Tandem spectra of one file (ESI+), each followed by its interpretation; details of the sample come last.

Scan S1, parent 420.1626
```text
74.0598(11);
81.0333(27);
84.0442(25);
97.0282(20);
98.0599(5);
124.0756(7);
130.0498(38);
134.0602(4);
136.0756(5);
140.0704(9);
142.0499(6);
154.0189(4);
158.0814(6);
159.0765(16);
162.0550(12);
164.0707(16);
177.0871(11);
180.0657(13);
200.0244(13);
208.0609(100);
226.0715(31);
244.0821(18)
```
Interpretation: Tentative composition C16H26N3O10+. Another ion of the same compound would help confirm this. Confidence 0.85. RT 63 s.
Fragment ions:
  m/z 74.0598 C3H8NO+
  m/z 81.0333 C5H5O+
  m/z 84.0442 C4H6NO+
  m/z 97.0282 C5H5O2+
  m/z 98.0599 C5H8NO+
  m/z 124.0756 C7H10NO+
  m/z 130.0498 C5H8NO3+
  m/z 134.0602 C8H8NO+
  m/z 136.0756 C8H10NO+
  m/z 140.0704 C7H10NO2+
  m/z 142.0499 C6H8NO3+
  m/z 158.0814 C7H12NO3+
  m/z 159.0765 C6H11N2O3+
  m/z 162.0550 C9H8NO2+
  m/z 164.0707 C9H10NO2+
  m/z 177.0871 C6H13N2O4+
  m/z 180.0657 C9H10NO3+
  m/z 208.0609 C10H10NO4+
  m/z 226.0715 C10H12NO5+
  m/z 244.0821 C10H14NO6+

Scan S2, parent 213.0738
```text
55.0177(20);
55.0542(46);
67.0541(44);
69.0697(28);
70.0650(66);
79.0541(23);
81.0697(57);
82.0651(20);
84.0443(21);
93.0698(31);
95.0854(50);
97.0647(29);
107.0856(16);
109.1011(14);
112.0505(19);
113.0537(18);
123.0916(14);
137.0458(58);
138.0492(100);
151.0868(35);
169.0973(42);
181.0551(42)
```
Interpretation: Fragments with one fitting formula: 137.0458 C5H5N4O+, 112.0505 C4H6N3O+, 109.1011 C8H13+, 107.0856 C8H11+, 97.0647 C6H9O+, 95.0854 C7H11+, 93.0698 C7H9+, 84.0443 C4H6NO+, 82.0651 C5H8N+, 81.0697 C6H9+, 79.0541 C6H7+, 70.0650 C4H8N+, 69.0697 C5H9+, 67.0541 C5H7+, 55.0542 C4H7+, 55.0177 C3H3O+. RT 59 s.

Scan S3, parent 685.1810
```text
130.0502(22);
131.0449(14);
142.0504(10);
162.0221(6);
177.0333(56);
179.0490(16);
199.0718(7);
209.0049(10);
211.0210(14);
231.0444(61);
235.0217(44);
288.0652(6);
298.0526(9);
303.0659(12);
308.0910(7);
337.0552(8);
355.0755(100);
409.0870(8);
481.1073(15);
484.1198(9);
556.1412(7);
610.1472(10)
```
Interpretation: Fragments with one fitting formula: 142.0504 C6H8NO3+, 130.0502 C5H8NO3+. RT 69 s.

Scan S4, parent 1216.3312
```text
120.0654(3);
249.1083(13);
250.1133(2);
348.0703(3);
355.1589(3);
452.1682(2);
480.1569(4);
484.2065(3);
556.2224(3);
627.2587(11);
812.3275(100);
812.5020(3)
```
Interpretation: Tentative composition C41H65N9NaO28P2+. Confidence 0.53. RT 56 s.
Ranked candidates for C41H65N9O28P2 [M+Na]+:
  CC(=O)NC1C(OP(=O)(O)OP(=O)(O)OCC2OC(n3ccc(=O)[nH]c3=O)C(O)C2O)OC(CO)C(O)C1OC(C)C(=O)NC(C)C(=O)NC(CCC(=O)NC(CCCC(N)C(=O)O)C(=O)NC(C)C(=O)NC(C)C(=O)O)C(=O)O: 0.46
  none of these: 0.54

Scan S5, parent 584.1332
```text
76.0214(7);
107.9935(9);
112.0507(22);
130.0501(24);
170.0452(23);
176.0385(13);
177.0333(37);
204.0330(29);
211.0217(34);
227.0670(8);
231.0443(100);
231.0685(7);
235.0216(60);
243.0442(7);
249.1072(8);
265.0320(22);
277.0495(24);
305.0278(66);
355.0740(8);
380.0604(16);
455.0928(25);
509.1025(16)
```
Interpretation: Fragments with one fitting formula: 130.0501 C5H8NO3+, 112.0507 C4H6N3O+. RT 56 s.

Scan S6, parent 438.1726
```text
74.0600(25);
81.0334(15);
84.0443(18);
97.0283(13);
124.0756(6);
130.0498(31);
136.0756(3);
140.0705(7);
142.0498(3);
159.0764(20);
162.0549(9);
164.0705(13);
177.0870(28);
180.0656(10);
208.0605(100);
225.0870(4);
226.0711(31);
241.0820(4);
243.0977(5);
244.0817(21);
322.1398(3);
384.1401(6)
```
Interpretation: Ion C16H28N3O11+, likely [M+H]+ of C16H27N3O11; structure open. Confidence 0.77. RT 63 s.
Fragment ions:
  m/z 74.0600 C3H8NO+
  m/z 81.0334 C5H5O+
  m/z 84.0443 C4H6NO+
  m/z 97.0283 C5H5O2+
  m/z 124.0756 C7H10NO+
  m/z 130.0498 C5H8NO3+
  m/z 140.0705 C7H10NO2+
  m/z 159.0764 C6H11N2O3+
  m/z 162.0549 C9H8NO2+
  m/z 164.0705 C9H10NO2+
  m/z 177.0870 C6H13N2O4+
  m/z 180.0656 C9H10NO3+
  m/z 208.0605 C10H10NO4+
  m/z 225.0870 C10H13N2O4+
  m/z 226.0711 C10H12NO5+
  m/z 243.0977 C10H15N2O5+
  m/z 244.0817 C10H14NO6+
  m/z 384.1401 C16H22N3O8+

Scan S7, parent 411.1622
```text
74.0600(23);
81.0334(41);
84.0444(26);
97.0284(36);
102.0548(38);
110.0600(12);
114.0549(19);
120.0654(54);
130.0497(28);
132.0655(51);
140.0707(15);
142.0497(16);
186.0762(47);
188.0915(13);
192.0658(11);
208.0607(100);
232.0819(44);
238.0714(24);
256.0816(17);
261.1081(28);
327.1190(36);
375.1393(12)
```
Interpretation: Tentative composition C18H28NaO9+. This spectrum alone may not be enough to confirm it. Some main peaks are unassigned, so the spectrum may be mixed. RT 63 s.

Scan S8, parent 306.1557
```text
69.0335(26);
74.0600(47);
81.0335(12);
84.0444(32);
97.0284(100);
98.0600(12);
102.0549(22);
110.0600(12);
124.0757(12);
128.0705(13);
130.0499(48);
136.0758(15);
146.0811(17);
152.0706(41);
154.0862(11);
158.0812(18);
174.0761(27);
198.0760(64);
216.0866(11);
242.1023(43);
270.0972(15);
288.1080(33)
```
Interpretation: Fragments with one fitting formula: 158.0812 C7H12NO3+, 154.0862 C8H12NO2+, 146.0811 C6H12NO3+, 130.0499 C5H8NO3+, 128.0705 C6H10NO2+, 124.0757 C7H10NO+, 110.0600 C6H8NO+, 102.0549 C4H8NO2+, 98.0600 C5H8NO+, 97.0284 C5H5O2+, 84.0444 C4H6NO+, 81.0335 C5H5O+, 74.0600 C3H8NO+, 69.0335 C4H5O+. RT 71 s.

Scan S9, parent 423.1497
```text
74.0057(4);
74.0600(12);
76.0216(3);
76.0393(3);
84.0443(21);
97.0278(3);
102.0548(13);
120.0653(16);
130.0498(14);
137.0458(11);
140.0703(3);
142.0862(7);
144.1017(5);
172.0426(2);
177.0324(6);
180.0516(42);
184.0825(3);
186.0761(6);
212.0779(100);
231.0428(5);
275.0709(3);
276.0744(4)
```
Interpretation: The ion at 212.0779 would be the monomer if this is a proton-bound dimer. Fragments with one fitting formula: 144.1017 C7H14NO2+, 142.0862 C7H12NO2+, 137.0458 C5H5N4O+, 130.0498 C5H8NO3+, 120.0653 C4H10NO3+, 102.0548 C4H8NO2+, 84.0443 C4H6NO+, 74.0600 C3H8NO+. RT 68 s.

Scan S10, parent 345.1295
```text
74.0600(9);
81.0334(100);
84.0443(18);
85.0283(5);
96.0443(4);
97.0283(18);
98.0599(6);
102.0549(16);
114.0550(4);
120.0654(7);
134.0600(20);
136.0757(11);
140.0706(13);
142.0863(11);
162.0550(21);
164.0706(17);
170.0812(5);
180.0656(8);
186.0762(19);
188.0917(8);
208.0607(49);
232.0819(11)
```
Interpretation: Candidate ion formulas, none certain: C14H21N2O8+ (score 0.79, explains 100%). The first would be C14H20N2O8 as [M+H]+. Assuming C14H21N2O8+: peaks explained: 232.0819 C9H14NO6+, 208.0607 C10H10NO4+, 188.0917 C8H14NO4+, 186.0762 C8H12NO4+, 180.0656 C9H10NO3+, 170.0812 C8H12NO3+, 164.0706 C9H10NO2+, 162.0550 C9H8NO2+, 142.0863 C7H12NO2+, 140.0706 C7H10NO2+, 136.0757 C8H10NO+, 134.0600 C8H8NO+, 120.0654 C4H10NO3+, 114.0550 C5H8NO2+, 102.0549 C4H8NO2+, 98.0599 C5H8NO+, 97.0283 C5H5O2+, 96.0443 C5H6NO+, 85.0283 C4H5O2+, 84.0443 C4H6NO+, 81.0334 C5H5O+, 74.0600 C3H8NO+. RT 64 s.

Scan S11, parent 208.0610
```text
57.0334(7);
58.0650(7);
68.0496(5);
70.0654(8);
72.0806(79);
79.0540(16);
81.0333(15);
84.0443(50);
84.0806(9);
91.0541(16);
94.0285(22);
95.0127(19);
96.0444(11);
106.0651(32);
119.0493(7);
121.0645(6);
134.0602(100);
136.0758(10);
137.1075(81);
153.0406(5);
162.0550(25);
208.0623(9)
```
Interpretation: Tentative composition C10H10NO4+. Confidence 0.86. RT 64 s.
Fragment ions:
  m/z 57.0334 C3H5O+
  m/z 68.0496 C4H6N+
  m/z 79.0540 C6H7+
  m/z 81.0333 C5H5O+
  m/z 84.0443 C4H6NO+
  m/z 91.0541 C7H7+
  m/z 94.0285 C5H4NO+
  m/z 95.0127 C5H3O2+
  m/z 96.0444 C5H6NO+
  m/z 106.0651 C7H8N+
  m/z 119.0493 C8H7O+
  m/z 121.0645 C8H9O+
  m/z 134.0602 C8H8NO+
  m/z 136.0758 C8H10NO+
  m/z 162.0550 C9H8NO2+
  m/z 208.0623 C10H10NO4+ (precursor)

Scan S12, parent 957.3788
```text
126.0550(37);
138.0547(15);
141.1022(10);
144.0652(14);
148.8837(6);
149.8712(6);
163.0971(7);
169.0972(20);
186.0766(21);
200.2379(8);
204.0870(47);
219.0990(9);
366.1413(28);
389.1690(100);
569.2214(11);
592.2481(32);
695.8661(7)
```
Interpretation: Tentative composition C36H65N2O27+. Confidence 0.53. RT 63 s.
Fragment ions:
  m/z 126.0550 C6H8NO2+
  m/z 138.0547 C7H8NO2+
  m/z 141.1022 C7H13N2O+
  m/z 144.0652 C6H10NO3+
  m/z 163.0971 C7H15O4+
  m/z 169.0972 C8H13N2O2+
  m/z 186.0766 C8H12NO4+
  m/z 200.2379 C13H30N+
  m/z 204.0870 C8H14NO5+
  m/z 389.1690 C20H25N2O6+
  m/z 569.2214 C22H37N2O15+
  m/z 592.2481 C25H40N2O14+•

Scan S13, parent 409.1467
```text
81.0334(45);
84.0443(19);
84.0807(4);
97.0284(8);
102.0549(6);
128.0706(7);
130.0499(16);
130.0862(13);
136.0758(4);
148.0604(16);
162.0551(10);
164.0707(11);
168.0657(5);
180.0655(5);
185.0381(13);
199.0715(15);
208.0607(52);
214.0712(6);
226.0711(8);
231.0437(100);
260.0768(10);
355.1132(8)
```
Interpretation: Fragments with one fitting formula: 130.0862 C6H12NO2+, 130.0499 C5H8NO3+, 128.0706 C6H10NO2+, 102.0549 C4H8NO2+, 97.0284 C5H5O2+, 84.0443 C4H6NO+, 81.0334 C5H5O+. Candidate ion formulas, none certain: C16H29N2O6S2+ (score 0.13, explains 100%). RT 65 s.

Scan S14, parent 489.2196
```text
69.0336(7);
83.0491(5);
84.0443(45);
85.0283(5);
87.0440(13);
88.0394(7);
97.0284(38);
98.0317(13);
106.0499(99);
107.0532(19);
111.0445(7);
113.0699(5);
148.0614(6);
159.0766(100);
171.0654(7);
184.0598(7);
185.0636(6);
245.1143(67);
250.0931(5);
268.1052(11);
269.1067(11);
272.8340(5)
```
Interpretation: Tentative composition C20H33N4O10+. Another ion of the same compound would help confirm this. Confidence 0.50. RT 62 s.
Fragment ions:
  m/z 69.0336 C4H5O+
  m/z 83.0491 C5H7O+
  m/z 84.0443 C4H6NO+
  m/z 85.0283 C4H5O2+
  m/z 87.0440 C4H7O2+
  m/z 88.0394 C3H6NO2+
  m/z 97.0284 C5H5O2+
  m/z 106.0499 C3H8NO3+
  m/z 111.0445 C6H7O2+
  m/z 113.0699 C5H9N2O+
  m/z 148.0614 C5H10NO4+
  m/z 159.0766 C6H11N2O3+
  m/z 171.0654 C8H11O4+
  m/z 184.0598 C8H10NO4+
  m/z 250.0931 C9H16NO7+
  m/z 268.1052 C12H16N2O5+•

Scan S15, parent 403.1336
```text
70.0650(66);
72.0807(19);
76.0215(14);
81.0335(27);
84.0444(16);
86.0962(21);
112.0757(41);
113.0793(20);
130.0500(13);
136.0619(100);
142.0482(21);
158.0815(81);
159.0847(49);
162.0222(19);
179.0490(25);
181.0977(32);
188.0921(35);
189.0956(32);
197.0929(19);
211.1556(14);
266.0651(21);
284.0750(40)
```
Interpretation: Fragments with one fitting formula: 158.0815 C7H12NO3+, 130.0500 C5H8NO3+, 112.0757 C6H10NO+, 86.0962 C5H12N+, 84.0444 C4H6NO+, 81.0335 C5H5O+, 72.0807 C4H10N+, 70.0650 C4H8N+. RT 64 s.

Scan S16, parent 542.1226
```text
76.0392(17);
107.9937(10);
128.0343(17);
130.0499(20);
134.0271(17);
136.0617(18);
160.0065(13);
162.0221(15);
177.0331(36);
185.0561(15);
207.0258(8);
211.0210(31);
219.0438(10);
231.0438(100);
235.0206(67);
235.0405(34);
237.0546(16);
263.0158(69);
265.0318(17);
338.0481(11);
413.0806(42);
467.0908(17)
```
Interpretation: Losses from the precursor: C2H5NO2 to 467.0908, C5H7NO3 to 413.0806. Fragments with one fitting formula: 136.0617 C5H6N5+, 130.0499 C5H8NO3+, 128.0343 C5H6NO3+, 76.0392 C2H6NO2+. RT 69 s.

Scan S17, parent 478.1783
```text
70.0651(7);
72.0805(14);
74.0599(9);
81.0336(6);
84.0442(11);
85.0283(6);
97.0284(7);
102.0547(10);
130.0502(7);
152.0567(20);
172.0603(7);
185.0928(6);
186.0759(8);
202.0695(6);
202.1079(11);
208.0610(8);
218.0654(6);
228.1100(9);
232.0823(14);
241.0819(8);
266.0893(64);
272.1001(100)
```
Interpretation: Fragments with one fitting formula: 130.0502 C5H8NO3+, 102.0547 C4H8NO2+, 97.0284 C5H5O2+, 85.0283 C4H5O2+, 84.0442 C4H6NO+, 81.0336 C5H5O+, 74.0599 C3H8NO+, 72.0805 C4H10N+, 70.0651 C4H8N+. RT 65 s.

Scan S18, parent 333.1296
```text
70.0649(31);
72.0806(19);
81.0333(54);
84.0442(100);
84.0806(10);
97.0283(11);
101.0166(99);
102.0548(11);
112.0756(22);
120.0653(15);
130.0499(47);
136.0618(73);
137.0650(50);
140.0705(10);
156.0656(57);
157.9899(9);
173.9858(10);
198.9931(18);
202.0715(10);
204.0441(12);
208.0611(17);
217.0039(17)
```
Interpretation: Losses from the precursor: C8H13NO5 to 130.0499. Fragments with one fitting formula: 156.0656 C7H10NO3+, 140.0705 C7H10NO2+, 136.0618 C5H6N5+, 130.0499 C5H8NO3+, 120.0653 C4H10NO3+, 112.0756 C6H10NO+, 102.0548 C4H8NO2+, 97.0283 C5H5O2+, 84.0806 C5H10N+, 84.0442 C4H6NO+, 81.0333 C5H5O+, 72.0806 C4H10N+, 70.0649 C4H8N+. RT 66 s.

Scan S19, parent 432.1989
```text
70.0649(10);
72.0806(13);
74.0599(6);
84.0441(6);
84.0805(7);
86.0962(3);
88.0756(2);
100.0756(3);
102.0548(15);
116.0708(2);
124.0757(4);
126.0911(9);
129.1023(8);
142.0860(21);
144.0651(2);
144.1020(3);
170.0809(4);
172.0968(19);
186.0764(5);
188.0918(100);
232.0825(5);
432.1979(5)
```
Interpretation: Candidate ion formulas, none certain: C18H30N3O9+ (score 0.55, explains 100%). The first would be C18H29N3O9 as [M+H]+. Assuming C18H30N3O9+: main product ions: 232.0825 C9H14NO6+, 188.0918 C8H14NO4+, 186.0764 C8H12NO4+, 172.0968 C8H14NO3+, 170.0809 C8H12NO3+, 142.0860 C7H12NO2+, 129.1023 C6H13N2O+, 126.0911 C7H12NO+, 124.0757 C7H10NO+, 102.0548 C4H8NO2+, 84.0805 C5H10N+, 84.0441 C4H6NO+, 74.0599 C3H8NO+, 72.0806 C4H10N+, 70.0649 C4H8N+. RT 65 s.

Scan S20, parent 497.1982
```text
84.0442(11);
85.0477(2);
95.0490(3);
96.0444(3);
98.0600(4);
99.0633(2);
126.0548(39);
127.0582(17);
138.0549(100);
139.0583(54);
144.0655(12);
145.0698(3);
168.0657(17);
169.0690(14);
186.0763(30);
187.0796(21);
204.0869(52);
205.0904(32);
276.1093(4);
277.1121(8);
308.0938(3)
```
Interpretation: Likely (NAG)(NAM)-None, CC(=O)NC1C(OC2C(CO)OC(O)C(NC(C)=O)C2OC(C)C(=O)O)OC(CO)C(O)C1O or a close isomer (C19H32N2O13, [M+H]+). Likely class: Organooxygen compounds. Confidence 0.74. RT 69 s.
Ranked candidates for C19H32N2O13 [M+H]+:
  (NAG)(NAM)-None, CC(=O)NC1C(OC2C(CO)OC(O)C(NC(C)=O)C2OC(C)C(=O)O)OC(CO)C(O)C1O: 0.23
  beta-MurNAc-(1->4)-GlcpNAc, CC(=O)NC1C(O)OC(CO)C(OC2OC(CO)C(O)C(OC(C)C(=O)O)C2NC(C)=O)C1O: 0.15
  none of these: 0.62
Fragment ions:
  m/z 84.0442 C4H6NO+
  m/z 98.0600 C5H8NO+
  m/z 126.0548 C6H8NO2+
  m/z 138.0549 C7H8NO2+
  m/z 144.0655 C6H10NO3+
  m/z 168.0657 C8H10NO3+
  m/z 186.0763 C8H12NO4+
  m/z 204.0869 C8H14NO5+

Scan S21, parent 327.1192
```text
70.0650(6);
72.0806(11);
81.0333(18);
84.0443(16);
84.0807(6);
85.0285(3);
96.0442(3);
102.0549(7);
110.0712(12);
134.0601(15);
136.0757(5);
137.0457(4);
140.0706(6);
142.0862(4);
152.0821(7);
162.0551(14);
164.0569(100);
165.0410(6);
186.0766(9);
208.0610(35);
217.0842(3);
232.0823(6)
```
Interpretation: Fragments with one fitting formula: 140.0706 C7H10NO2+, 136.0757 C8H10NO+, 110.0712 C5H8N3+, 102.0549 C4H8NO2+, 84.0807 C5H10N+, 84.0443 C4H6NO+, 81.0333 C5H5O+, 72.0806 C4H10N+, 70.0650 C4H8N+. RT 65 s.

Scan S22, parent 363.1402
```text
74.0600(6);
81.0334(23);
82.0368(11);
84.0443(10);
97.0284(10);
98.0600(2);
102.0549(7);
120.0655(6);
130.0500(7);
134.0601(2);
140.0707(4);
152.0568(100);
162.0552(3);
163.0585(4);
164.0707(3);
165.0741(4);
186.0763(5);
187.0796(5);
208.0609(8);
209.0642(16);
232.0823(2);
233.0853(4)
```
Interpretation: Fragments with one fitting formula: 130.0500 C5H8NO3+, 120.0655 C4H10NO3+, 102.0549 C4H8NO2+, 97.0284 C5H5O2+, 84.0443 C4H6NO+, 81.0334 C5H5O+, 74.0600 C3H8NO+. RT 64 s.

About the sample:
Sample origin: Burkholderia
Instrument: Orbitrap ID-X
Study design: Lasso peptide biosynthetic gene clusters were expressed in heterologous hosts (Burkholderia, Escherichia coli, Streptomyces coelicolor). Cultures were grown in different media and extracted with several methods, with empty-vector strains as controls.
Extract: methanol pellet extraction
Method: Orbitrap ID-X LC-MS/MS
Medium: M20
Dataset: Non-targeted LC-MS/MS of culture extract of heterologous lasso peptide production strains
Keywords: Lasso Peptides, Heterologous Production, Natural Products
